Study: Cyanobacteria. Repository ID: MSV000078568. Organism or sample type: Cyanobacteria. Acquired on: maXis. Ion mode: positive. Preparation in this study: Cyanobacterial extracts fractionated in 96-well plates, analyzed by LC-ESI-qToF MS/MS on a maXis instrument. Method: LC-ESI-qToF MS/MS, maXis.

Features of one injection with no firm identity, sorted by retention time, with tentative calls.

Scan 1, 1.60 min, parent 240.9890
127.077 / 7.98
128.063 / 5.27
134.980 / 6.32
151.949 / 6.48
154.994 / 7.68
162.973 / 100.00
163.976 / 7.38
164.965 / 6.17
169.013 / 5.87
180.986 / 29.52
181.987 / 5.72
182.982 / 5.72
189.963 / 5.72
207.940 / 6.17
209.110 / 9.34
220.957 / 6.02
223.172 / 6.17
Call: Likely inorganic or metal-containing ion. (p = 0.80)

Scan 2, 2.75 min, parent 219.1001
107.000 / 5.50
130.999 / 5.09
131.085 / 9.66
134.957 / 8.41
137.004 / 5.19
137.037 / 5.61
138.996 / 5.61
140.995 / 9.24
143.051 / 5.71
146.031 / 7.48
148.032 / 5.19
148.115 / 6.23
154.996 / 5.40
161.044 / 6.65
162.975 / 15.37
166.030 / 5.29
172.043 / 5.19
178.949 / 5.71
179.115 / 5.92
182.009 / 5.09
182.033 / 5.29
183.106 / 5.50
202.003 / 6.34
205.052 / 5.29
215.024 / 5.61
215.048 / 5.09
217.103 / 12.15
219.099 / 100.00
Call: Ion formula C11H16NaO3+; adduct and structure open. Another ion of the same compound would help confirm this.

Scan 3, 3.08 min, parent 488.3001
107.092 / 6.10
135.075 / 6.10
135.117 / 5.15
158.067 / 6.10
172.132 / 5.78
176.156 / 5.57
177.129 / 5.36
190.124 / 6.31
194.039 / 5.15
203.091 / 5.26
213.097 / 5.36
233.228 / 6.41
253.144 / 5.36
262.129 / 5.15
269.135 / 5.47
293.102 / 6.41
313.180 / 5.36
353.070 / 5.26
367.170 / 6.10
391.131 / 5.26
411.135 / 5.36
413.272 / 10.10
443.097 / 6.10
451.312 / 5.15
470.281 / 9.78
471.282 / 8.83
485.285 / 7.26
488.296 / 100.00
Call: Tentative composition C26H43NNaO6+. This scan alone may not settle the call.

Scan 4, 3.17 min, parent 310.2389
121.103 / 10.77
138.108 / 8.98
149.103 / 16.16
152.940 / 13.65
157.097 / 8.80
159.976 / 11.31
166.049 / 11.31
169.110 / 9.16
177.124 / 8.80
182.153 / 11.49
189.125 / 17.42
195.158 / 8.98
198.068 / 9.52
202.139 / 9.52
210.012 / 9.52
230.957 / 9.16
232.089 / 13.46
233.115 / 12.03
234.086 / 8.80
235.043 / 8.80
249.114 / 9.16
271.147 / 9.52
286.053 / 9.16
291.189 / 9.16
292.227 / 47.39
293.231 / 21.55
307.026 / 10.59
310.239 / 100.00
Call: Tentative composition C18H32NO3+.

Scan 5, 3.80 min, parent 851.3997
90.996 / 3.13
219.147 / 4.08
307.194 / 3.21
313.110 / 3.28
315.127 / 2.99
359.221 / 2.99
383.193 / 4.30 (C16H31O10+)
401.203 / 3.13
417.195 / 3.79
426.228 / 3.13
426.848 / 3.64
427.021 / 2.99
434.263 / 2.99
435.225 / 2.99
436.278 / 3.13
436.653 / 2.99
437.106 / 3.43
437.192 / 100.00
437.331 / 3.21
438.195 / 33.45
439.199 / 12.10
453.132 / 3.28
584.680 / 3.13
598.251 / 3.43
627.753 / 3.94
713.352 / 3.13
848.561 / 3.21
849.442 / 3.43
Call: Tentative composition C48H60NaO12+. This scan alone may not settle the call. (p = 0.77)

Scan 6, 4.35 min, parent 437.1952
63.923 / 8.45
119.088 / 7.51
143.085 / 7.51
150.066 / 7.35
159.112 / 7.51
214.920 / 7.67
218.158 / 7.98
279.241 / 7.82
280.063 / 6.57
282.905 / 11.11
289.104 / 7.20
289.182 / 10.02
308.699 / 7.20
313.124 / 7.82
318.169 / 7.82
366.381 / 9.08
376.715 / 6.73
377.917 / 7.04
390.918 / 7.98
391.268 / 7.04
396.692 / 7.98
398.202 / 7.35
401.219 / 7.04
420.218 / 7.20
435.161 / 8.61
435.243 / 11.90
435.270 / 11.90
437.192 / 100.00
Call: Tentative composition C24H30NaO6+. Another ion of the same compound would help confirm this.

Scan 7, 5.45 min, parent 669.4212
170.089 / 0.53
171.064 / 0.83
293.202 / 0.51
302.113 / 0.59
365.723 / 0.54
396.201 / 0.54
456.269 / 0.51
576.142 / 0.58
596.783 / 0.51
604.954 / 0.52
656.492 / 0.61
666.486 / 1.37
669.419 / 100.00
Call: Tentative composition C34H62NaO11+. Another ion of the same compound would help confirm this.

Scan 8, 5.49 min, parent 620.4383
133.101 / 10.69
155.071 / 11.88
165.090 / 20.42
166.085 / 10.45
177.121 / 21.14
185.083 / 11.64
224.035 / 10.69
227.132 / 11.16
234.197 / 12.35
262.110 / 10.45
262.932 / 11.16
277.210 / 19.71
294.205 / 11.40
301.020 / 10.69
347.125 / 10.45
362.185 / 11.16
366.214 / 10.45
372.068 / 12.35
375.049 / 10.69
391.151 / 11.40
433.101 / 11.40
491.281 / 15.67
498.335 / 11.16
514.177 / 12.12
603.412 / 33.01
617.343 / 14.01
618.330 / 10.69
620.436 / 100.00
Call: Ion formula C32H62NO10+; adduct and structure open. This scan alone may not settle the call.

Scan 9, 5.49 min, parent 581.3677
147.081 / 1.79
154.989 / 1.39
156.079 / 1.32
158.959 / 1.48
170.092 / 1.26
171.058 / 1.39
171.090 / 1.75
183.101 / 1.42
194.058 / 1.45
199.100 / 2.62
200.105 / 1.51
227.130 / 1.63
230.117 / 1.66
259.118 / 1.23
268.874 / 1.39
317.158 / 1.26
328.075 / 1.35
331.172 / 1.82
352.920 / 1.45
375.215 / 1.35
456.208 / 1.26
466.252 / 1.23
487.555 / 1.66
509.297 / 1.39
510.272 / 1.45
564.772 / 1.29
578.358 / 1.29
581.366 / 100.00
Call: Tentative composition C30H54NaO9+. Another ion of the same compound would help confirm this.

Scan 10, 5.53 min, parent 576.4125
121.065 / 18.85 (C8H9O+)
136.049 / 7.86
149.100 / 8.20
153.053 / 8.37 (C8H9O3+)
160.122 / 10.64
165.090 / 8.73 (C10H13O2+)
184.104 / 8.20
193.120 / 8.20
209.027 / 7.86
221.117 / 9.08 (C13H17O3+)
233.191 / 12.22 (C16H25O+)
236.176 / 7.86
257.140 / 7.86 (C13H21O5+)
277.217 / 18.85 (C18H29O2+)
277.711 / 8.37
290.174 / 8.90 (C17H24NO3+)
321.242 / 10.12
403.225 / 8.55
447.256 / 13.61 (C22H39O9+ loss of C8H19N)
448.294 / 12.74 (C22H42NO8+ loss of C8H16O)
534.675 / 8.37
540.345 / 9.95
544.364 / 8.03
551.126 / 8.03
555.794 / 9.25
559.385 / 41.02 (C30H55O9+ loss of NH3)
560.390 / 10.12
576.409 / 100.00 (C30H58NO9+ precursor)
Call: Ion formula C30H58NO9+; adduct and structure open. This scan alone may not settle the call. (p = 0.92)

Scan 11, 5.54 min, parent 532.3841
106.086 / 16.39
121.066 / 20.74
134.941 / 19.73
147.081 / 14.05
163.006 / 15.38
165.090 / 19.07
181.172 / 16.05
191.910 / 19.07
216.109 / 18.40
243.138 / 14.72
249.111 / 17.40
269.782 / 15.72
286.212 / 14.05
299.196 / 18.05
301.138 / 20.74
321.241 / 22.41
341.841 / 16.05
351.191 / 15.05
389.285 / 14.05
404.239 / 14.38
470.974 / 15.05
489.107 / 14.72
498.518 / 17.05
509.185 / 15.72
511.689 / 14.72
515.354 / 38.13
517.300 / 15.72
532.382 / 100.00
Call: Ion formula C28H54NO8+; adduct and structure open. This scan alone may not settle the call.

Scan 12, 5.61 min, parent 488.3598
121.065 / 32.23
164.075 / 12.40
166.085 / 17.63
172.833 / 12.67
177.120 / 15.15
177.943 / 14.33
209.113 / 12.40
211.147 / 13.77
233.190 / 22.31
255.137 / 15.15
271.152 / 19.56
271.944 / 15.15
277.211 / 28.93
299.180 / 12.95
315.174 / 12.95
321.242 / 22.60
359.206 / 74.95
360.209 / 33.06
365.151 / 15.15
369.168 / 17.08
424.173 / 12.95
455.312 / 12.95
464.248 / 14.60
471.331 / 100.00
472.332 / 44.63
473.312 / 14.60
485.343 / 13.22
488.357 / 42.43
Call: Ion formula C26H50NO7+; adduct and structure open. This scan alone may not settle the call.

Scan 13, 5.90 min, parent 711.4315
109.064 / 8.06
150.098 / 8.42 (C6H13N3Na+)
187.073 / 7.32
197.092 / 7.32
218.049 / 9.34
234.102 / 7.32
235.101 / 7.51
273.141 / 8.06
278.172 / 8.06
298.165 / 9.16
326.178 / 8.06
355.201 / 9.70
406.170 / 8.61
413.263 / 8.79
490.698 / 9.16
507.104 / 9.89
533.222 / 8.24
598.341 / 27.83
598.583 / 9.34
599.346 / 26.73
611.376 / 8.97
623.905 / 10.25
666.410 / 8.97 (C36H57N3NaO7+ loss of CH3NO)
697.076 / 7.51
707.428 / 13.00
708.519 / 7.32
709.420 / 10.25
711.430 / 100.00 (C37H60N4NaO8+ precursor)
Call: Likely formula C37H60N4O8 ([M+Na]+, ion C37H60N4NaO8+). Class: Peptidomimetics. This scan alone may not settle the call. (p = 0.83).
Structure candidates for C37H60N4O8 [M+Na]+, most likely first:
- 0.31 Veraguamide C, C#CCCCC1OC(=O)C(C(C)C)N(C)C(=O)C2CCCN2C(=O)C(C(C)CC)OC(=O)C(C(C)C)N(C)C(=O)C(C(C)C)NC(=O)C1C
- 0.69 none of these

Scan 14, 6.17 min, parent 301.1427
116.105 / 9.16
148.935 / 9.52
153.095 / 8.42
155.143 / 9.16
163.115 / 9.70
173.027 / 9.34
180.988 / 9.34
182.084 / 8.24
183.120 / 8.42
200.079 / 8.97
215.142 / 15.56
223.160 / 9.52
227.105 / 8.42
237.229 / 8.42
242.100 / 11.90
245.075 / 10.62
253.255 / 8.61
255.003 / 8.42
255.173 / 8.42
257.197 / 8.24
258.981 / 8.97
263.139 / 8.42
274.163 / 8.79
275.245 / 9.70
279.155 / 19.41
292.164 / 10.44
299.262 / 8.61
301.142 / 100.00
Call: Tentative composition C16H22NaO4+. Another ion of the same compound would help confirm this.

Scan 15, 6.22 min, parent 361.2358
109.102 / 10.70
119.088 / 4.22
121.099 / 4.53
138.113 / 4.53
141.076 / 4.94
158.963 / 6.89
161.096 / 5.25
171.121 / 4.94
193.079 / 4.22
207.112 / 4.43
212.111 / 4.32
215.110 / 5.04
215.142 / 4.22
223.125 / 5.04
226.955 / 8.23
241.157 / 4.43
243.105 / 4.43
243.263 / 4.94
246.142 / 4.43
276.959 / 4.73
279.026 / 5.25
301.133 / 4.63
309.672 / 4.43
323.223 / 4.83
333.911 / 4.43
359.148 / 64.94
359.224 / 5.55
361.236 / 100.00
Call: Tentative composition C22H33O4+. This scan alone may not settle the call.

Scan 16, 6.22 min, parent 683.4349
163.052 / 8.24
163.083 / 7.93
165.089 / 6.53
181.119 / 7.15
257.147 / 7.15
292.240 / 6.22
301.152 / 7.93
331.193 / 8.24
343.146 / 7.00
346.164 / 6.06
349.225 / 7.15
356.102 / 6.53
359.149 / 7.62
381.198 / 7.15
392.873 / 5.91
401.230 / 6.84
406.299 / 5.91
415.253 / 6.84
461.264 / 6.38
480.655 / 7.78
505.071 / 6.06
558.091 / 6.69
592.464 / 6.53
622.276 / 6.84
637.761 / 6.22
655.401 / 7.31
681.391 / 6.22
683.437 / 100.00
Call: Tentative composition C35H64NaO11+. Another ion of the same compound would help confirm this.

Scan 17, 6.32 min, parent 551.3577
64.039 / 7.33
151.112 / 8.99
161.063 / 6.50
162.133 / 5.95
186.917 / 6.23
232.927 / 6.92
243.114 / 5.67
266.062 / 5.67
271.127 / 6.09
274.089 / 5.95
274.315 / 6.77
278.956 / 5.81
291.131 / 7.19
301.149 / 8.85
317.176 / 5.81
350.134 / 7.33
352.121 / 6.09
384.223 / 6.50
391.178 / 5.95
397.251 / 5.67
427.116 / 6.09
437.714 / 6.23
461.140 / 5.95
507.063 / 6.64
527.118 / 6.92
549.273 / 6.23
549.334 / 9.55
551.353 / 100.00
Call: Tentative composition C29H52NaO8+. Another ion of the same compound would help confirm this.

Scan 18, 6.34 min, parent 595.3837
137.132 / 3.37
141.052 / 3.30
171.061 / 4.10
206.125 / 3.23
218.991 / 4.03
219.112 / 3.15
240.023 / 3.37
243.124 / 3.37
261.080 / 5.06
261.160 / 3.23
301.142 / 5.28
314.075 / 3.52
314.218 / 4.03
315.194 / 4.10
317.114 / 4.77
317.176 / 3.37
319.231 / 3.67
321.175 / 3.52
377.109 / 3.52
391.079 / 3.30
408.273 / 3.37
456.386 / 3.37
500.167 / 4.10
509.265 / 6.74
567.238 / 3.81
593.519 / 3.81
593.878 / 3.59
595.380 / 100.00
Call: Tentative composition C31H56NaO9+. Another ion of the same compound would help confirm this.

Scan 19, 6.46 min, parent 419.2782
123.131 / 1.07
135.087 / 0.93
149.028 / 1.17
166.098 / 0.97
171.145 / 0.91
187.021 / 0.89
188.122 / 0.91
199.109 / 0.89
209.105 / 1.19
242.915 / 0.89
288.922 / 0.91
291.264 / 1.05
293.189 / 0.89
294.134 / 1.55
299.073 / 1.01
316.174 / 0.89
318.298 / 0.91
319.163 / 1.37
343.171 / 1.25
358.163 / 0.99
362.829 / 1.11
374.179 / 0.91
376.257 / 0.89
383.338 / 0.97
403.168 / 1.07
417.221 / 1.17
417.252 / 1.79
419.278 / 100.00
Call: Ion formula C23H40NaO5+; adduct and structure open. Another ion of the same compound would help confirm this.
